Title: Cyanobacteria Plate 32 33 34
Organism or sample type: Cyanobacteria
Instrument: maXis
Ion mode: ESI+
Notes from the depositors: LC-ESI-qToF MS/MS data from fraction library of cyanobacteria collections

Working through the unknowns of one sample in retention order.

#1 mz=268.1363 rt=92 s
strong (>30%): 268.136 [C14H22NO2S+ (precursor)] 250.125 [C14H20NOS+ (loss of H2O)]
medium (5-30%): 252.127 206.956 251.132 [C14H21NOS+•] 266.120 109.067 204.959 124.024 166.066 220.076
Assignment: Ion C14H22NO2S+, likely [M+H]+ of C14H21NO2S; structure open. Class: Azoles. A better scan would help confirm this. Estimated probability 0.82.

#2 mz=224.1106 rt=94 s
strong (>30%): 224.111 [C12H18NOS+ (precursor)]
medium (5-30%): 208.078 [C11H14NOS+ (loss of CH4)] 97.011 [C5H5S+] 154.066 125.042 [C7H9S+ (loss of C5H9NO)] 206.061 197.077 140.054 [C7H10NS+ (loss of C5H8O)]
weak (<5%): 164.051 180.085 [C10H14NS+ (loss of C2H4O)] 113.060 115.041 [C8H5N+•] 128.061
Assignment: [M+H]+ of C12H17NOS, probably Tiletamine, CCNC1(c2cccs2)CCCCC1=O. Estimated probability 0.84.
Ranked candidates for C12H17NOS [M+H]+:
  Tiletamine, CCNC1(c2cccs2)CCCCC1=O, p=0.84
  none of these, p=0.16

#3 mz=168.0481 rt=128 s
strong (>30%): 168.048 [C8H10NOS+ (precursor)]
medium (5-30%): 126.002 [C5H4NOS+ (loss of C3H6)] 124.021 [C6H6NS+ (loss of C2H4O)] 153.024 [C7H7NOS+•] 154.024 98.007 152.047 127.010
weak (<5%): 107.076 145.984 125.029 [C6H7NS+•] 106.063
Assignment: Best ion formula, uncertain: C8H10NOS+. The call may need more than this one scan. Estimated probability 0.83.
Ranked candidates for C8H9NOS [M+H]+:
  2-(2-methylcyclopropyl)-1,3-thiazole-5-carbaldehyde, CC1CC1c1ncc(C=O)s1, p=0.13
  2-(2-methylcyclopropyl)-1,3-thiazole-4-carbaldehyde, CC1CC1c1nc(C=O)cs1, p=0.03
  2-(cyclopropylmethyl)-1,3-thiazole-5-carbaldehyde, O=Cc1cnc(CC2CC2)s1, p=0.03
  none of these, p=0.81

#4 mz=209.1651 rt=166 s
strong (>30%): 209.165 [C12H21N2O+ (precursor)] 139.086 [C7H11N2O+ (loss of C5H10)]
medium (5-30%): 122.062 207.149
weak (<5%): 124.063 [C6H8N2O+•] 147.082 140.090 166.072 95.062 137.092 137.068 151.039 161.098
Assignment: Best ion formula, uncertain: C12H21N2O+. A better scan would help confirm this. Estimated probability 0.78.

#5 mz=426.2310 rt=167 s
strong (>30%): 426.230 [C22H36NO5S+ (precursor)] 408.220 [C22H34NO4S+ (loss of H2O)]
medium (5-30%): 140.053 [C7H10NS+] 409.222 295.137 [C16H23O3S+] 410.217 376.196 [C21H30NO3S+ (loss of CH6O2)] 424.213 185.115 178.069 [C10H12NS+] 97.010 [C5H5S+] 277.126 [C16H21O2S+] 327.165 166.069
Assignment: Best ion formula, uncertain: C22H36NO5S+. A better scan would help confirm this. Estimated probability 0.70.

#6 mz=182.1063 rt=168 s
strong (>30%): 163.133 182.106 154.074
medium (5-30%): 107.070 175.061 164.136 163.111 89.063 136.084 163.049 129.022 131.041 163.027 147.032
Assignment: Precursor loses C2H4 to 154.074.

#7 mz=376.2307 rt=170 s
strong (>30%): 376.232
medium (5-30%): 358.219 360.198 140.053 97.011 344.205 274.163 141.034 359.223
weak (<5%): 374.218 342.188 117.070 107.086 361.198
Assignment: Precursor loses H2O to 358.219, CH4O to 344.205. Ranked ion formulas (unconfirmed): C22H34NO2S+, score 0.88. Top candidate: [M+H]+ of C22H33NO2S. Assuming C22H34NO2S+: fragments: 360.198 C21H30NO2S+, 358.219 C22H32NOS+, 344.205 C21H30NOS+, 342.188 C21H28NOS+, 274.163 C17H24NS+, 140.053 C7H10NS+, 117.070 C9H9+, 107.086 C8H11+, 97.011 C5H5S+.

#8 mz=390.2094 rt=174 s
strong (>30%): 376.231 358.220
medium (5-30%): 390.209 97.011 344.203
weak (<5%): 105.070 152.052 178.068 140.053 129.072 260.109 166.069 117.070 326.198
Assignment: Best ion formula, uncertain: C22H32NO3S+. A better scan would help confirm this. Some main peaks are unassigned, so the spectrum may be mixed.
